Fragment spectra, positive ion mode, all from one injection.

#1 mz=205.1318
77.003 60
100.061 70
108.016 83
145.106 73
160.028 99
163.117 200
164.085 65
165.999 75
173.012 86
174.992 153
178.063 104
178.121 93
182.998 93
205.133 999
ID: Ion formula probably C10H18N2NaO+. This scan alone may not settle the call. Observed at 3.6 min.

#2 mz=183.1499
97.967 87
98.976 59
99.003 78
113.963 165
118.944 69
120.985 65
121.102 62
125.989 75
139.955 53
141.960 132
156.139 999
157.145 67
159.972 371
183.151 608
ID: C10H19N2O+; most likely C10H18N2O as [M+H]+. No structure assigned. Observed at 3.6 min.
Peaks: 183.151 precursor | 156.139 C9H18NO+ (HCN lost) | 121.102 C9H13+ (CH6N2O lost)

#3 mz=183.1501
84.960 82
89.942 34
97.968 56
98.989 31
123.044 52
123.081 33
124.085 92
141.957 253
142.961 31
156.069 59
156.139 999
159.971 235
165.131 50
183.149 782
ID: C10H19N2O+; most likely C10H18N2O as [M+H]+. No structure assigned. This scan alone may not settle the call. Observed at 3.6 min.
Peaks: 183.149 precursor | 156.139 C9H18NO+ (HCN lost)

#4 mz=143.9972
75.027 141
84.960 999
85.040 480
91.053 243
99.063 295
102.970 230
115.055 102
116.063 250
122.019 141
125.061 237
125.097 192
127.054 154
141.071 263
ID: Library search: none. No formula scored well. Observed at 3.8 min.

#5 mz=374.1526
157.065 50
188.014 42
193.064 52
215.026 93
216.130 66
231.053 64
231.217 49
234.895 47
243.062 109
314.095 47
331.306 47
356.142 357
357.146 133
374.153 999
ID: Ion formula probably C19H21FN3O4+. This scan alone may not settle the call. Observed at 3.8 min.
Peaks: 374.153 precursor | 356.142 C19H19FN3O3+ (H2O lost) | 314.095 C16H13FN3O3+ (C3H8O lost) | 231.053 C12H9NO4+• | 193.064 C12H7N3+• | 157.065 C11H9O+
Ranked candidates for C19H20FN3O4 [M+H]+: N-acetylciprofloxacin, CC(=O)N1CCN(c2cc3c(cc2F)c(=O)c(C(=O)O)cn3C2CC2)CC1, p=0.14 | not listed, p=0.86

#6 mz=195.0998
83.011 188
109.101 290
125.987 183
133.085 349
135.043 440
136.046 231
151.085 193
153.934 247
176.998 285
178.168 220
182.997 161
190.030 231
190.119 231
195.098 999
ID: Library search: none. No formula scored well. Neutral losses: C3H2O3 to 109.101. Low-mass fragments fit 109.101 C8H13+. Observed at 3.9 min.

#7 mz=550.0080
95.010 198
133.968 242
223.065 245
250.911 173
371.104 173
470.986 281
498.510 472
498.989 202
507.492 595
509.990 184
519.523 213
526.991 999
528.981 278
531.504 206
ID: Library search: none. No formula scored well. Observed at 3.9 min.

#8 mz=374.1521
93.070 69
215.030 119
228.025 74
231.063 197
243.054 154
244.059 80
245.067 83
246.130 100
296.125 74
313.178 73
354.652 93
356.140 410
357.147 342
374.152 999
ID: Ion formula probably C19H21FN3O4+. This scan alone may not settle the call. Observed at 3.9 min.

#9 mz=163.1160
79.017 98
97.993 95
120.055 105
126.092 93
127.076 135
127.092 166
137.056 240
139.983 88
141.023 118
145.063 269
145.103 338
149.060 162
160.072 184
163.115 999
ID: Ion formula probably C8H19OS+. This scan alone may not settle the call. Observed at 3.9 min.

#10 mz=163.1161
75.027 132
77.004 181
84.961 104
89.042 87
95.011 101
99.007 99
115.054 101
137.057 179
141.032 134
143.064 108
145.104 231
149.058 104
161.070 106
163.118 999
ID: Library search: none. No formula scored well. Observed at 3.9 min.

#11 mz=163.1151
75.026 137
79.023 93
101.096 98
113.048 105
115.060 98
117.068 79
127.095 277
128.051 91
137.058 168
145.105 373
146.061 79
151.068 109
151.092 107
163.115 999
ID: Ion formula probably C8H19OS+. Observed at 3.9 min.

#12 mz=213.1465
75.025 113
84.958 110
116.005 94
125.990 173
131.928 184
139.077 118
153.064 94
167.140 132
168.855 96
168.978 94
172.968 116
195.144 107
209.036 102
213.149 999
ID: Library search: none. No formula scored well. Observed at 4.0 min.

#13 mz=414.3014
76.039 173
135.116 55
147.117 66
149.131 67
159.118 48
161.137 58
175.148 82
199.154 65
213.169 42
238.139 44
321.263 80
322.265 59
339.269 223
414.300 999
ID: Ion formula C26H40NO3+; adduct and structure open. Observed at 4.1 min.

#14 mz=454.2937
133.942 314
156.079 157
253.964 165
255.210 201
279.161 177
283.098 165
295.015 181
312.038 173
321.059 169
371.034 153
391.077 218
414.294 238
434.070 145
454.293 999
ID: Ion formula C26H41NNaO4+; adduct and structure open. This ion alone may not settle the call. Some main peaks are unassigned, so the spectrum may be mixed. Observed at 4.1 min.

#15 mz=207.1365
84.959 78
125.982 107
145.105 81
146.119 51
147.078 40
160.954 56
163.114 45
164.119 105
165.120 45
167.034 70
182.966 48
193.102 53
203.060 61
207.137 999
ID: Ion formula probably C11H20NaO2+. This ion alone may not settle the call. Observed at 4.1 min.

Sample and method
Mass spectrometer: maXis 4G
Run type: blank
Project: Nobel twin study blood plasma
Accession: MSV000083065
